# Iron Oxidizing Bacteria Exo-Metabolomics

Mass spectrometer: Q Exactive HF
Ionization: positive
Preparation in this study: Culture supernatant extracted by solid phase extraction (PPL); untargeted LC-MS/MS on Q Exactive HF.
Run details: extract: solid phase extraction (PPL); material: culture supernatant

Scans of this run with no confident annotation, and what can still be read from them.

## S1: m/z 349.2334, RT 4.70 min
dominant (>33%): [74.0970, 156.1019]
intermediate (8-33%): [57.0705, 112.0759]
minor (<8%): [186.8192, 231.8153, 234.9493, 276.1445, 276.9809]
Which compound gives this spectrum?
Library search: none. Ranked ion formulas (unconfirmed): C16H33N2O6+ (69% of fragment height). The first would be C16H32N2O6 as [M+H]+. If C16H33N2O6+: peaks explained: 276.1445 C12H22NO6+, 156.1019 C8H14NO2+, 112.0759 C6H10NO+, 74.0970 C4H12N+, 57.0705 C4H9+.

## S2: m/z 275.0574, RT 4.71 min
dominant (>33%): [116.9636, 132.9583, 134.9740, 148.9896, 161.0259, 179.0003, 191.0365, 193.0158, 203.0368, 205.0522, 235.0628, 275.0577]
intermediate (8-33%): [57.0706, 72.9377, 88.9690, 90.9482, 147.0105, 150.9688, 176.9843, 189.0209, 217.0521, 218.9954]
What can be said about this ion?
Probably not a sample metabolite as such: iron adduct ion, FeC10H19O5+.

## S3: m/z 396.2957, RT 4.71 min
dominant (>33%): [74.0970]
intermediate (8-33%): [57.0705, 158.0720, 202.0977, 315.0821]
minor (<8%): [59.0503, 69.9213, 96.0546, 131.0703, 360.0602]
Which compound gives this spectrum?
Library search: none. No confident formula. Fragments with one fitting formula: 158.0720 C9H8N3+, 131.0703 C6H11O3+, 74.0970 C4H12N+.

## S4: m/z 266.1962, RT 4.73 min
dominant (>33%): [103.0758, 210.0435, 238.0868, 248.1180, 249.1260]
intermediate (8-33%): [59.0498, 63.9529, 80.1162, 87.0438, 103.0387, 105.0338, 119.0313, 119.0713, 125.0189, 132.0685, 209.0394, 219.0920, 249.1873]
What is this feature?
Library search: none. No confident formula. Fragments with one fitting formula: 103.0758 C5H11O2+.

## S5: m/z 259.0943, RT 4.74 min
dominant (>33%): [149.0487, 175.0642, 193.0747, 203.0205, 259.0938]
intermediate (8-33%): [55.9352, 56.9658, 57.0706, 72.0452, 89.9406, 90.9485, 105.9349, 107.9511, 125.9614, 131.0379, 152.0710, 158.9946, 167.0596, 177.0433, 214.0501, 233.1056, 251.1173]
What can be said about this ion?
Ion formula C10H20KO5+; adduct and structure open. This ion alone may not settle the call. Some main peaks are unassigned, so the spectrum may be mixed.

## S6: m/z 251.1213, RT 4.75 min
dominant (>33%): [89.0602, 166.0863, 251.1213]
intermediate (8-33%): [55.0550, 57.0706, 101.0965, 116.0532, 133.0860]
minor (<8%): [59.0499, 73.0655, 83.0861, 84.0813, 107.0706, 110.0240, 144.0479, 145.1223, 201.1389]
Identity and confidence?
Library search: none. No confident formula. Fragments with one fitting formula: 84.0813 C5H10N+.

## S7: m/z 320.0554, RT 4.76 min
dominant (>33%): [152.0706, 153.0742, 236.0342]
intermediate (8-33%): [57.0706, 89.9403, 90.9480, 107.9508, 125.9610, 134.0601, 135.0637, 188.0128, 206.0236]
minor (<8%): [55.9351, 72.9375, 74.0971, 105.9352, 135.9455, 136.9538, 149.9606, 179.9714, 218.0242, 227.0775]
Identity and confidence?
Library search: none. No confident formula. Neutral losses: C5H8O4 to 188.0128. Fragments with one fitting formula: 152.0706 C8H10NO2+, 134.0601 C8H8NO+, 74.0971 C4H12N+.

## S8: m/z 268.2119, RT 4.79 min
dominant (>33%): [89.0602 [C4H9O2+ (piece *CCOCCO)]]
intermediate (8-33%): [57.0706 [C4H9+ (piece *CCCC)], 101.0965 [C6H13O+ (piece *CCOCCCC)], 133.0860 [C6H13O3+ (piece *CCOCCOCCO)], 145.1223 [C8H17O2+ (piece *CCOCCOCCCC)], 195.1227 [C8H19O5+ (piece *OCCOCCOCCOCCO)], 251.1851 [C12H27O5+ (loss of NH3)]]
minor (<8%): [55.0550 [C4H7+], 73.0654 [C4H9O+ (piece *OCCCC)], 83.0862 [C6H11+], 107.0705 [C4H11O3+ (piece *OCCOCCO)], 151.0970, 177.1123]
Annotation?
Likely Tetraethyleneglycol monobutyl ether, CCCCOCCOCCOCCOCCO (C12H26O5, [M+NH4]+). Class: Organooxygen compounds.
Structure candidates for C12H26O5 [M+NH4]+, most likely first: Tetraethyleneglycol monobutyl ether, CCCCOCCOCCOCCOCCO 90%; other 10%

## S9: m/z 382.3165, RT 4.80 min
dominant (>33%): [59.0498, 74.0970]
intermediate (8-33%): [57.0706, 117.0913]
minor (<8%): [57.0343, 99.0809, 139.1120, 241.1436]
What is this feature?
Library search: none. No confident formula. Fragments with one fitting formula: 117.0913 C6H13O2+, 74.0970 C4H12N+.

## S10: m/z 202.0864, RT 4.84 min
dominant (>33%): [72.0450 [C3H6NO+], 202.0862 [C12H12NO2+ (precursor)]]
intermediate (8-33%): [134.0601 [C8H8NO+ (loss of C4H4O)], 146.0964 [C10H12N+ (loss of C2O2)], 160.0756 [C10H10NO+ (loss of C2H2O)], 174.0914 [C11H12NO+ (loss of CO)], 184.1696]
minor (<8%): [67.0184, 69.0705, 97.1018, 106.0655 [C7H8N+ (loss of C5H4O2)], 114.0917, 120.0811 [C8H10N+ (loss of C4H2O2)], 121.1013, 128.1072, 131.0732, 132.0807 [C9H10N+ (loss of C3H2O2)], 139.1120, 142.1234, 146.0602, 156.1751, 159.0676]
Which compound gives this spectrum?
Best ion formula, uncertain: C12H12NO2+.

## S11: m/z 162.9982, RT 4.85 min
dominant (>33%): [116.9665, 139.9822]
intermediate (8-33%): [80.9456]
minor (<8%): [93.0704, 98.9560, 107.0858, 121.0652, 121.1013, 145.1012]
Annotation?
Reads as inorganic or metal-containing ion.

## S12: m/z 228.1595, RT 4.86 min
dominant (>33%): [86.0969 [C5H12N+], 182.1539 [C11H20NO+ (loss of CH2O2)], 210.1487 [C12H20NO2+ (loss of H2O)]]
intermediate (8-33%): [112.0760 [C6H10NO+]]
minor (<8%): [69.0705 [C5H9+], 84.0813, 125.0599 [C7H9O2+], 168.1383, 228.1593 [C12H22NO3+ (precursor)]]
What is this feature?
Likely formula C12H21NO3 ([M+H]+, ion C12H22NO3+).

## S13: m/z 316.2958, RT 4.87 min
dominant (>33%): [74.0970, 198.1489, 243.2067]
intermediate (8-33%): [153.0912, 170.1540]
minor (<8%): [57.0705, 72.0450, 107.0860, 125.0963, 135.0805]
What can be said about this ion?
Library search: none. Ranked ion formulas (unconfirmed): C17H38N3O2+ (76% of fragment height). The first would be C17H37N3O2 as [M+H]+. If C17H38N3O2+: assigned ions: 243.2067 C13H27N2O2+, 170.1540 C10H20NO+, 153.0912 C9H13O2+, 135.0805 C9H11O+, 107.0860 C8H11+, 74.0970 C4H12N+, 72.0450 C3H6NO+.

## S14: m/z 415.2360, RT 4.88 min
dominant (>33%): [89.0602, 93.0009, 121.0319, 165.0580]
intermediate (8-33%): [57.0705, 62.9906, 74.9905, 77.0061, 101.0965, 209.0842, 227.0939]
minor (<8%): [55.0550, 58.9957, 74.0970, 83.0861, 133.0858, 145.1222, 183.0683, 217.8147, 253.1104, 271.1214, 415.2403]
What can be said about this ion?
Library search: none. Ranked ion formulas (unconfirmed): C18H39O8S+ (66% of fragment height). Fragments with one fitting formula: 101.0965 C6H13O+, 89.0602 C4H9O2+, 74.0970 C4H12N+.

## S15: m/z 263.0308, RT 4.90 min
dominant (>33%): [221.0201 [C10H9N2S2+ (loss of C2H2O)], 263.0306 [C12H11N2OS2+ (precursor)]]
intermediate (8-33%): [84.0449 [C4H6NO+], 96.0448 [C5H6NO+], 128.0166 [C5H6NOS+], 136.0217 [C7H6NS+], 148.0217 [C8H6NS+], 151.0087 [C7H5NOS+•], 167.9937 [C7H6NS2+ (loss of C5H5NO)], 194.0094 [C9H8NS2+ (loss of C3H3NO)], 209.0202 [C9H9N2S2+ (loss of C3H2O)], 230.0508 [C12H10N2OS+•]]
minor (<8%): [55.0185 [C3H3O+], 97.0527, 123.0139, 128.1072, 156.1020, 160.0217 [C9H6NS+], 165.9780 [C7H4NS2+ (loss of C5H7NO)], 179.9937 [C8H6NS2+ (loss of C4H5NO)], 229.0431 [C12H9N2OS+ (loss of H2S)], 230.0144]
Which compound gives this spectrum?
Likely formula C12H10N2OS2 ([M+H]+, ion C12H11N2OS2+). Class: Benzothiazoles.

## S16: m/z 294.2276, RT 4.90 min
dominant (>33%): [74.0970 [C4H12N+]]
intermediate (8-33%): [57.0706 [C4H9+]]
minor (<8%): [120.0810, 182.0813, 218.8642, 226.9651, 238.1438]
Best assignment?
Best ion formula, uncertain: C14H32NO5+.

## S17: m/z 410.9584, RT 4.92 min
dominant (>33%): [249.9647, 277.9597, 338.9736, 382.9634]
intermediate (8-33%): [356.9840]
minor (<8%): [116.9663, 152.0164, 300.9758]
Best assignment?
Reads as inorganic or metal-containing ion.

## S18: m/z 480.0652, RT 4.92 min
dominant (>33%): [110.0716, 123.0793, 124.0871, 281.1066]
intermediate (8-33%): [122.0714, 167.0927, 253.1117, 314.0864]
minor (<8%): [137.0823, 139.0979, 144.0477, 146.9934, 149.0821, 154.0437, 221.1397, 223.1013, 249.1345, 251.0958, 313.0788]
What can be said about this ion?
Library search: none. No confident formula. Fragments with one fitting formula: 167.0927 C7H11N4O+, 139.0979 C6H11N4+, 124.0871 C6H10N3+, 122.0714 C6H8N3+, 110.0716 C5H8N3+.

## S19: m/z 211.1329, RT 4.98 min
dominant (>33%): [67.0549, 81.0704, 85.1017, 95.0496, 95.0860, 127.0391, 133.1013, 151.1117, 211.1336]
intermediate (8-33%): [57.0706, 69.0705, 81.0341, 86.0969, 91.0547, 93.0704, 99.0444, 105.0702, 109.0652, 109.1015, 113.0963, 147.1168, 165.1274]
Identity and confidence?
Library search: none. No confident formula. Neutral losses: CH2O2 to 165.1274, C2H4O2 to 151.1117, CH2O2 + H2O to 147.1168. Fragments with one fitting formula: 165.1274 C11H17O+, 151.1117 C10H15O+, 147.1168 C11H15+, 133.1013 C10H13+, 127.0391 C6H7O3+, 113.0963 C7H13O+, 109.1015 C8H13+, 109.0652 C7H9O+, 105.0702 C8H9+, 99.0444 C5H7O2+, 95.0860 C7H11+, 95.0496 C6H7O+, 93.0704 C7H9+, 91.0547 C7H7+, 86.0969 C5H12N+, 85.1017 C6H13+, 81.0704 C6H9+, 81.0341 C5H5O+, 69.0705 C5H9+, 67.0549 C5H7+.

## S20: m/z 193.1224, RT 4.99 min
dominant (>33%): [133.1013 [C10H13+ (loss of C2H4O2)]]
intermediate (8-33%): [91.0547 [C7H7+], 105.0702 [C8H9+ (loss of C4H8O2)], 119.0857 [C9H11+ (loss of C3H6O2)], 147.1168 [C11H15+ (loss of CH2O2)], 152.0165, 175.1118 [C12H15O+ (loss of H2O)], 193.1223 [C12H17O2+ (precursor)]]
minor (<8%): [55.0549, 67.0549, 69.0705, 79.0548, 81.0704 [C6H9+], 93.0704 [C7H9+], 95.0497, 95.0860 [C7H11+ (loss of C5H6O2)], 107.0860, 109.0651, 131.0857 [C10H11+ (loss of C2H6O2)], 151.0754, 151.1117, 157.1013]
Annotation?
Likely Jasmonic acid, CCC=CCC1C(=O)CCC1CC(=O)O (C12H18O3, [M+H-H2O]+).
Structure candidates for C12H18O3 [M+H-H2O]+, most likely first: Jasmonic acid, CCC=CCC1C(=O)CCC1CC(=O)O 74%; other 26%

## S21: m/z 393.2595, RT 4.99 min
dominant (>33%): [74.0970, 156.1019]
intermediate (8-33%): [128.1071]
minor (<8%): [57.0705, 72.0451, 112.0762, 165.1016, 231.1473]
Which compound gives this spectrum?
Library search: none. Ranked ion formulas (unconfirmed): C18H37N2O7+ (68% of fragment height). If C18H37N2O7+: assigned ions: 156.1019 C8H14NO2+, 128.1071 C7H14NO+, 74.0970 C4H12N+, 72.0451 C3H6NO+.

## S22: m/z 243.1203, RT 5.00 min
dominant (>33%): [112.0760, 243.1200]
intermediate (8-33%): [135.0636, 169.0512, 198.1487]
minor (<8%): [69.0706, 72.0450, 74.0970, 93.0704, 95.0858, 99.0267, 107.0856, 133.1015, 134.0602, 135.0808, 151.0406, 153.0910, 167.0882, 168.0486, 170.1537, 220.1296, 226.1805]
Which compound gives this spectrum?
Ion formula C10H20NaO5+; adduct and structure open. This ion alone may not settle the call.
